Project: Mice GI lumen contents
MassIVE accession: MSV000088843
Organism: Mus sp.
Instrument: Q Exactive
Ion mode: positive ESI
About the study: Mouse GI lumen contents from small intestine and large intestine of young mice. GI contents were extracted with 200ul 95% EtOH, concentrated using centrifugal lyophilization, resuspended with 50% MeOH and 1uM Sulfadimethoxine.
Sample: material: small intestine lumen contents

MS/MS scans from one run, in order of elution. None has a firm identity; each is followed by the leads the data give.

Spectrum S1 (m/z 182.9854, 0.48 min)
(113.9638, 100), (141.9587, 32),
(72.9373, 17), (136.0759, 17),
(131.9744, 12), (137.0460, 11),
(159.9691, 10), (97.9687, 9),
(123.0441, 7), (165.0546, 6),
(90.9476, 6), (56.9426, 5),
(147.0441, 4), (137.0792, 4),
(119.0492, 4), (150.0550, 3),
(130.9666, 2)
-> Reads as inorganic or metal-containing ion.

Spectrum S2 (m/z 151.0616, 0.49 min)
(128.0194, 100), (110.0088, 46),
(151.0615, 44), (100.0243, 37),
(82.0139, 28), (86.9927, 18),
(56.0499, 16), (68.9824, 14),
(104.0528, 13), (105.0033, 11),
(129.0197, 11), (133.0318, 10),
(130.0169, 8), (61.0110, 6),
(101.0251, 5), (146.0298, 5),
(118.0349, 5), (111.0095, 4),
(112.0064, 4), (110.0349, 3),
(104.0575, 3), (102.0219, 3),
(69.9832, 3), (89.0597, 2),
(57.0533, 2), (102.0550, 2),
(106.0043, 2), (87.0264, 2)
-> Composition C5H12NO2S+; not identified further. What was isolated is the M+1 isotope of that ion.

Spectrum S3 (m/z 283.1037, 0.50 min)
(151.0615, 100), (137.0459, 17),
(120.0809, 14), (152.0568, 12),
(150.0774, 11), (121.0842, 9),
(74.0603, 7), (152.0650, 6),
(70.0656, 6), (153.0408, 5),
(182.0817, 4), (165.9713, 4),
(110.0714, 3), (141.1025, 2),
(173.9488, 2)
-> Ion C11H15N4O5+, likely [M+H]+ of C11H14N4O5; structure open.
Candidates for C11H14N4O5 [M+H]+, with the chance of each: 6-O-methylinosine, COc1ncnc2c1ncn2C1OC(CO)C(O)C1O 7%; 1-Methylinosine, Cn1cnc2c(ncn2C2OC(CO)C(O)C2O)c1=O 6%; none of these 87%
Peak assignments: 70.0656 C4H8N+; 74.0603 C3H8NO+; 120.0809 C8H10N+; 137.0459 C5H5N4O+; 151.0615 C6H7N4O+; 153.0408 C5H5N4O2+; 182.0817 C9H12NO3+

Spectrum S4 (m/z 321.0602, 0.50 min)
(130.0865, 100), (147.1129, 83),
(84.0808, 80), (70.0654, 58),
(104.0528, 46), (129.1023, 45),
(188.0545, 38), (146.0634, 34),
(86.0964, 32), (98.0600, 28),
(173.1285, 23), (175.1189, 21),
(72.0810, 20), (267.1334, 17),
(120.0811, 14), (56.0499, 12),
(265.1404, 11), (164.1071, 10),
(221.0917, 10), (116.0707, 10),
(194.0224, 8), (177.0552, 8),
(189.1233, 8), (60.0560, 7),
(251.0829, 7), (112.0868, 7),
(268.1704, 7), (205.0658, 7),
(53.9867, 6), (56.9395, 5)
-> Small ions: 130.0865 C6H12NO2+, 129.1023 C6H13N2O+, 120.0811 C8H10N+, 116.0707 C5H10NO2+, 112.0868 C5H10N3+, 98.0600 C5H8NO+, 86.0964 C5H12N+, 84.0808 C5H10N+, 72.0810 C4H10N+, 70.0654 C4H8N+, 56.0499 C3H6N+. Commonly read as 86.0964 (leucine or isoleucine immonium), 84.0808 (lysine or pipecolate immonium), 70.0654 (proline immonium), though other structures fit.

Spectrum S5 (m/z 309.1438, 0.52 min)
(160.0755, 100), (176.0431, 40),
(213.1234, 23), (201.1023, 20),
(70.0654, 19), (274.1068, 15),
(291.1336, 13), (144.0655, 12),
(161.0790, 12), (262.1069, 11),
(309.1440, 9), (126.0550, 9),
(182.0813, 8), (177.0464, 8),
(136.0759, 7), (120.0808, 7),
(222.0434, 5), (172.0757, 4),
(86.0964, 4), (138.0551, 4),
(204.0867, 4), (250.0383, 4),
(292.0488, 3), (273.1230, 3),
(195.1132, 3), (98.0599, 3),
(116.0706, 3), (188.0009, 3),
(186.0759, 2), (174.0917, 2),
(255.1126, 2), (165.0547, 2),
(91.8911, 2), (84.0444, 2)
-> Ion C15H21N2O5+, likely [M+H]+ of C15H20N2O5; structure open.
Peak assignments: 70.0654 C4H8N+; 86.0964 C5H12N+; 120.0808 C8H10N+; 126.0550 C6H8NO2+; 136.0759 C8H10NO+; 138.0551 C7H8NO2+; 144.0655 C6H10NO3+; 160.0755 C10H10NO+; 172.0757 C11H10NO+; 182.0813 C9H12NO3+; 201.1023 C12H13N2O+; 213.1234 C10H17N2O3+ loss of C5H4O2; 262.1069 C14H16NO4+ loss of CH5NO; 274.1068 C15H16NO4+ loss of H2O + NH3; 291.1336 C15H19N2O4+ loss of H2O; 309.1440 precursor

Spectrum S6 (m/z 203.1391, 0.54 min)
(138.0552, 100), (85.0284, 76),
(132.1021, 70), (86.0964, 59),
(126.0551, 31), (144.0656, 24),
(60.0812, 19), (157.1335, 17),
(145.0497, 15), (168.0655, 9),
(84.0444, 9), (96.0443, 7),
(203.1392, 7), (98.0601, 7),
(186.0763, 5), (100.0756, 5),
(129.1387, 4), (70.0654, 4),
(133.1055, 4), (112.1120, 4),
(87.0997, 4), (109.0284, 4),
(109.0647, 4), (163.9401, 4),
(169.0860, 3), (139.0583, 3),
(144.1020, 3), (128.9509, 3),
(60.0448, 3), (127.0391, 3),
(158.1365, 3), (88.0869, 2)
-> Tentatively Ala-Leu, CC(C)CC(NC(=O)C(C)N)C(=O)O or a related isomer (C9H18N2O3, [M+H]+). Likely class: Carboxylic acids and derivatives.
Candidates for C9H18N2O3 [M+H]+, with the chance of each: Ala-Leu, CC(C)CC(NC(=O)C(C)N)C(=O)O 61%; Ala-Ile, CCC(C)C(NC(=O)C(C)N)C(=O)O 5%; none of these 34%
Peak assignments: 60.0812 C3H10N+; 70.0654 C4H8N+; 84.0444 C4H6NO+; 85.0284 C4H5O2+; 86.0964 C5H12N+; 96.0443 C5H6NO+; 98.0601 C5H8NO+; 100.0756 C5H10NO+; 126.0551 C6H8NO2+ loss of C3H11NO; 129.1387 C7H17N2+ loss of C2H2O3; 132.1021 C6H14NO2+ loss of C3H5NO; 144.0656 C6H10NO3+ loss of C3H9N; 157.1335 C8H17N2O+ loss of CH2O2; 203.1392 precursor

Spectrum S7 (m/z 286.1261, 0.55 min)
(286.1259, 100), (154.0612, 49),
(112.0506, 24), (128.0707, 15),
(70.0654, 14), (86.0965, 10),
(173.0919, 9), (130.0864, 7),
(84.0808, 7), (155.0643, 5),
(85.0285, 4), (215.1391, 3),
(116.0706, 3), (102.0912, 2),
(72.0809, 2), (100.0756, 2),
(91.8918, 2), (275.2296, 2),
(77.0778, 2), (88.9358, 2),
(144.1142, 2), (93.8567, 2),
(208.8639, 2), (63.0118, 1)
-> Composition C11H21NNaO6+; not identified further. This ion alone may not settle the call.

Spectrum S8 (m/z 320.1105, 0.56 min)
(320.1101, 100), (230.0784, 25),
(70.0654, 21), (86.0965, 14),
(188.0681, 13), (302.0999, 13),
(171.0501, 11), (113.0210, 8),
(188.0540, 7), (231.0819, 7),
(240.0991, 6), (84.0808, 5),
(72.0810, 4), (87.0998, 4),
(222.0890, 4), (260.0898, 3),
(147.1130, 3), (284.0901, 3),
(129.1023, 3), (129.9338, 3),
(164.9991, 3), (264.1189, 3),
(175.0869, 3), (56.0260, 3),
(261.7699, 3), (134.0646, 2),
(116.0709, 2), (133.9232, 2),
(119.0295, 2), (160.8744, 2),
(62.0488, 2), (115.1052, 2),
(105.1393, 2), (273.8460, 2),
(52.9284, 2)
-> Tentative composition C14H19NNaO6+.
Peak assignments: 70.0654 C4H8N+; 72.0810 C4H10N+; 84.0808 C5H10N+; 86.0965 C5H12N+; 113.0210 C3H6NaO3+; 116.0709 C5H10NO2+; 188.0681 C9H11NNaO2+; 230.0784 C11H13NNaO3+ loss of C3H6O3; 240.0991 C13H15NNaO2+ loss of CH4O4; 260.0898 C12H15NNaO4+ loss of C2H4O2; 302.0999 C14H17NNaO5+ loss of H2O; 320.1101 precursor
